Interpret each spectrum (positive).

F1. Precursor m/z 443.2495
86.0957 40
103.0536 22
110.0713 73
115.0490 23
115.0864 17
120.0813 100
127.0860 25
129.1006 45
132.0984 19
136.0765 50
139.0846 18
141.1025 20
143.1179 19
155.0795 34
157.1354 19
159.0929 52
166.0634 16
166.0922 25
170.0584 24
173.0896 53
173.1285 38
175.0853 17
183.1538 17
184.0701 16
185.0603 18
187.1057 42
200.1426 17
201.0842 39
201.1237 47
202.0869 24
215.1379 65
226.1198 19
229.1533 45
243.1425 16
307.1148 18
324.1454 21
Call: Small ions: 143.1179 C7H15N2O+, 141.1025 C7H13N2O+, 120.0813 C8H10N+, 115.0864 C5H11N2O+, 115.0490 C4H7N2O2+, 103.0536 C8H7+, 86.0957 C5H12N+. Commonly read as 120.0813 (phenylalanine immonium), 86.0957 (leucine or isoleucine immonium), though other structures fit. No confident formula. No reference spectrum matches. Eluted at 201 s.

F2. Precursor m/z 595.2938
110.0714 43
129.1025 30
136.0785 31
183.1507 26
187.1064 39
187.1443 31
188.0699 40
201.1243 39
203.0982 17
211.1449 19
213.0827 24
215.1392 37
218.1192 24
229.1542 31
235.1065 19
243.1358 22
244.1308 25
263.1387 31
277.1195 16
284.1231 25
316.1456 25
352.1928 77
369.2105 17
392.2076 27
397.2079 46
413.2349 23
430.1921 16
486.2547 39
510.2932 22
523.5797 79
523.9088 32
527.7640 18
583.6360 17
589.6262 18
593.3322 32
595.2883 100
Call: Small ions: 129.1025 C6H13N2O+. No confident formula. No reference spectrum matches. Eluted at 203 s.

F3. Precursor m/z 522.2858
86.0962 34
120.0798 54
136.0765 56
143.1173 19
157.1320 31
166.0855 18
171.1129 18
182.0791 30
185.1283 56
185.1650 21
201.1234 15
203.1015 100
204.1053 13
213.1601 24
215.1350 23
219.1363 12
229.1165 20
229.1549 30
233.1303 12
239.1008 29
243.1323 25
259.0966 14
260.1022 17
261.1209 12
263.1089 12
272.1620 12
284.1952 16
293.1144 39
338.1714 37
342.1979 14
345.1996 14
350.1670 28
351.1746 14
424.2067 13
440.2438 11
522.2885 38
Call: Small ions: 120.0798 C8H10N+, 86.0962 C5H12N+. Commonly read as 120.0798 (phenylalanine immonium), 86.0962 (leucine or isoleucine immonium), though other structures fit. No confident formula. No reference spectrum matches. Eluted at 203 s.

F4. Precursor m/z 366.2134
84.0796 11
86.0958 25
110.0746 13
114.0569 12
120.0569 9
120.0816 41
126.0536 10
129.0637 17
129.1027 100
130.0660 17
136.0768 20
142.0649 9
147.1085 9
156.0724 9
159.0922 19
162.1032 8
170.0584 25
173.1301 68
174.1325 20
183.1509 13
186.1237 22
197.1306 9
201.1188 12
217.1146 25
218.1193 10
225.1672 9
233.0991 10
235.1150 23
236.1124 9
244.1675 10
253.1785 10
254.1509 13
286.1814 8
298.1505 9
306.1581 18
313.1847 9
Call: Small ions: 142.0649 C10H8N+, 129.1027 C6H13N2O+, 86.0958 C5H12N+, 84.0796 C5H10N+. Commonly read as 86.0958 (leucine or isoleucine immonium), though other structures fit. No confident formula. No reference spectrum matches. Eluted at 204 s.

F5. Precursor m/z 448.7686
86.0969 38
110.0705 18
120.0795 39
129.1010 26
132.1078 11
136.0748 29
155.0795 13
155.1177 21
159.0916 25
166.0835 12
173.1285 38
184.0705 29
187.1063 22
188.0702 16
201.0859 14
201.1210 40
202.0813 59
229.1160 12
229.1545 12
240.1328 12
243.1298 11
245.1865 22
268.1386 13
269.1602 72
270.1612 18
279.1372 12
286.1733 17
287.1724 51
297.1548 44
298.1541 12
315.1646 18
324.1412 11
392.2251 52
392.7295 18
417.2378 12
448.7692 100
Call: Small ions: 155.1177 C8H15N2O+, 110.0705 C5H8N3+, 86.0969 C5H12N+. Commonly read as 110.0705 (histidine immonium), though other structures fit. No confident formula. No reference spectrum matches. Eluted at 204 s.

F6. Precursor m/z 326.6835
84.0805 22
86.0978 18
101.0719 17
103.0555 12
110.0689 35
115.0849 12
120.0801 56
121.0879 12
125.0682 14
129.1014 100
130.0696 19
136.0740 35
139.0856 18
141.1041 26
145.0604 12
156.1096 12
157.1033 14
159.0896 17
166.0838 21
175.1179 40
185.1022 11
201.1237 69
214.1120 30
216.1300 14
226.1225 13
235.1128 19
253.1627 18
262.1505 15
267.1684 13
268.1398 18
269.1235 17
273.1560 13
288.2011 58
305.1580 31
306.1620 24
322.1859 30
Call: Small ions: 120.0801 C8H10N+, 84.0805 C5H10N+. Commonly read as 120.0801 (phenylalanine immonium), 84.0805 (lysine or pipecolate immonium), though other structures fit. No confident formula. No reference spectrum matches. Eluted at 205 s.

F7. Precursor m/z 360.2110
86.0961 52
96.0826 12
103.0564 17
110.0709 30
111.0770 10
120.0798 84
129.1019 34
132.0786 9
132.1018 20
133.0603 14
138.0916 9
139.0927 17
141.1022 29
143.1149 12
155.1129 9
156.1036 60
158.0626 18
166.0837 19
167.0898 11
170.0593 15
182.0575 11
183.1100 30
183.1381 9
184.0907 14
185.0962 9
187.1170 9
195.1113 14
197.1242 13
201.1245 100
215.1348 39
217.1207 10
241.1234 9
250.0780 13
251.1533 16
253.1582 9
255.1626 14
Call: Best ion formula, uncertain: C16H30N3O6+. This scan alone may not settle the call. Eluted at 205 s.

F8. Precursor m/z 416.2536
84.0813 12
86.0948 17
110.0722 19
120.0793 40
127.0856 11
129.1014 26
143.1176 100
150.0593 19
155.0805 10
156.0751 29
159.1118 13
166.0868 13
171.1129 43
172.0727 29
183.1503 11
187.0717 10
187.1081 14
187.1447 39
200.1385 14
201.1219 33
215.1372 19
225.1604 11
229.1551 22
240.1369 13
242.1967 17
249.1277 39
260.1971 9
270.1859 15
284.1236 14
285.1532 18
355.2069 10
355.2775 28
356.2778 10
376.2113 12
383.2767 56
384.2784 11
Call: Small ions: 84.0813 C5H10N+. No confident formula. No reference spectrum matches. Eluted at 206 s.

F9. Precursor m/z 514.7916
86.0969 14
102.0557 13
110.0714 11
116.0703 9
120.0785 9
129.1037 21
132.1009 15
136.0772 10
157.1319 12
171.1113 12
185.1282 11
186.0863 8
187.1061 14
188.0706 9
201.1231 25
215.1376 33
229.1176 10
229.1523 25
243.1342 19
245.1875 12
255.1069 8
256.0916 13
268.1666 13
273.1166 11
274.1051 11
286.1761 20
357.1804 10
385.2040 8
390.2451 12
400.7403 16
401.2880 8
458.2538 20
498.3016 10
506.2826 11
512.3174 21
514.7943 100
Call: Small ions: 116.0703 C5H10NO2+, 86.0969 C5H12N+. Commonly read as 86.0969 (leucine or isoleucine immonium), though other structures fit. No confident formula. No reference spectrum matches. Eluted at 208 s.

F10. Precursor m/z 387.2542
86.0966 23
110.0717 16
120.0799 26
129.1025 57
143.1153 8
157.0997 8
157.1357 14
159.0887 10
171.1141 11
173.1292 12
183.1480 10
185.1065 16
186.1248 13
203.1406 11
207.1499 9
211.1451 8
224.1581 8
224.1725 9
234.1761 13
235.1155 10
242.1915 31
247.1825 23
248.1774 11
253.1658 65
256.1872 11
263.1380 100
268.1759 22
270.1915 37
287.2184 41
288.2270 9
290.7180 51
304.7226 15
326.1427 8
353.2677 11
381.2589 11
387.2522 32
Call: Mass differences fit H2S to 353.2677. Small ions: 129.1025 C6H13N2O+, 120.0799 C8H10N+, 86.0966 C5H12N+. Commonly read as 120.0799 (phenylalanine immonium), 86.0966 (leucine or isoleucine immonium), though other structures fit. No confident formula. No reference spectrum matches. Eluted at 208 s.

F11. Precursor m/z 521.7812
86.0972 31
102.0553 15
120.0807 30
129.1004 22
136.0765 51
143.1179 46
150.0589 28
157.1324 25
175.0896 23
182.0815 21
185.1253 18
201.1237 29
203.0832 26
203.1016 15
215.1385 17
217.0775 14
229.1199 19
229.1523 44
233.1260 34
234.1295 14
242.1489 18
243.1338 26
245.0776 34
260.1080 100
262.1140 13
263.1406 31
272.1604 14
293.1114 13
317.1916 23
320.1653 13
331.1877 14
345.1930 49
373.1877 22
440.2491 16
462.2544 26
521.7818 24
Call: Small ions: 143.1179 C7H15N2O+, 120.0807 C8H10N+, 102.0553 C4H8NO2+, 86.0972 C5H12N+. Commonly read as 120.0807 (phenylalanine immonium), 86.0972 (leucine or isoleucine immonium), though other structures fit. No confident formula. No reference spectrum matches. Eluted at 209 s.

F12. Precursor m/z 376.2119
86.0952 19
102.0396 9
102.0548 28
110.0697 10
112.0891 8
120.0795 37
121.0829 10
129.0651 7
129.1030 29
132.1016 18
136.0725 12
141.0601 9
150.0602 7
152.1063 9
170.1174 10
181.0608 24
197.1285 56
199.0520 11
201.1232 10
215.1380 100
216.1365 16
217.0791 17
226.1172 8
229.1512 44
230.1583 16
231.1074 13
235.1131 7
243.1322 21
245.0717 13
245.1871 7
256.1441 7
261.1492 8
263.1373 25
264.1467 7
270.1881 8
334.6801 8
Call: Small ions: 170.1174 C9H16NO2+, 129.0651 C5H9N2O2+, 120.0795 C8H10N+, 102.0548 C4H8NO2+. Commonly read as 120.0795 (phenylalanine immonium), though other structures fit. No confident formula. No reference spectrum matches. Eluted at 209 s.

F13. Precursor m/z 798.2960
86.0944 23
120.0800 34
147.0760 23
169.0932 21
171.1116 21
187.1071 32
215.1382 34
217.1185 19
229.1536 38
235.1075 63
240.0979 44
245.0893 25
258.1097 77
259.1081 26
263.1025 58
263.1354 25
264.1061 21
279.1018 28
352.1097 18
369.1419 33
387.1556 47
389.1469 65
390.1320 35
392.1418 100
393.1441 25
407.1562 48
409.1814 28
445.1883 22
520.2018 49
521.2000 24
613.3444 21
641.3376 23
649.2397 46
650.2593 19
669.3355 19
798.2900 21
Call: Small ions: 147.0760 C5H11N2O3+, 120.0800 C8H10N+. Commonly read as 120.0800 (phenylalanine immonium), though other structures fit. No confident formula. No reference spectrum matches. Eluted at 209 s.

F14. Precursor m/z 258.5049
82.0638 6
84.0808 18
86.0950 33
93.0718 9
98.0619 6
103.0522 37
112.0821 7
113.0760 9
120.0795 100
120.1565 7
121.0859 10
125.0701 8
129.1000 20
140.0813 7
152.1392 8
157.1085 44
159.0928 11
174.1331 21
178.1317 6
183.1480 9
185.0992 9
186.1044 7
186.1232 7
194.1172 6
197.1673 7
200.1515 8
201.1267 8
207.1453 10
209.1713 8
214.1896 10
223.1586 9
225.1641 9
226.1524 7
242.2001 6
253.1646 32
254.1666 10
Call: No confident formula. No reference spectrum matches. Eluted at 210 s.

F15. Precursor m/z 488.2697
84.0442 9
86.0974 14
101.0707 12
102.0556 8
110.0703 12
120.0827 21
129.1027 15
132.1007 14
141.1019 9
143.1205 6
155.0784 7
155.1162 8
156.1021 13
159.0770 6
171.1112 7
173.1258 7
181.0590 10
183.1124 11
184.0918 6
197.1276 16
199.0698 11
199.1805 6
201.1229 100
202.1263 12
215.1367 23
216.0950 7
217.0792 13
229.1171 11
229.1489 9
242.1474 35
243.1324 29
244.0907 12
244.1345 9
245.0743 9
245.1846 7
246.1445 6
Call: Ion C21H38N5O8+, likely [M+H]+ of C21H37N5O8; structure open. Eluted at 210 s.
Assigned peaks: 246.1445: C10H20N3O4+; 245.1846: C12H25N2O3+; 244.0907: C9H14N3O5+; 243.1324: C11H19N2O4+; 229.1171: C10H17N2O4+; 217.0792: C6H11N5O4+•; 201.1229: C9H17N2O3+; 199.1805: C11H23N2O+; 197.1276: C10H17N2O2+; 184.0918: C4H14N3O5+; 183.1124: C9H15N2O2+; 156.1021: C8H14NO2+; 141.1019: C7H13N2O+; 132.1007: C6H14NO2+; 129.1027: C6H13N2O+; 110.0703: C5H8N3+; 102.0556: C4H8NO2+; 101.0707: C4H9N2O+; 84.0442: C4H6NO+

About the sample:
Species: Homo sapiens
Mass spectrometer: maXis
Preparation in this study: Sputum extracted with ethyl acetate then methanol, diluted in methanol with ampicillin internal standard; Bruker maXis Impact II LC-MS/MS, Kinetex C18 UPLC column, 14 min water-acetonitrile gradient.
This injection: clinical group: cystic fibrosis; extract: ethyl acetate and methanol; material: sputum; method: Bruker maXis Impact II, C18 reversed-phase LC-MS/MS
Data set: Longitudinal CF Sputum Samples
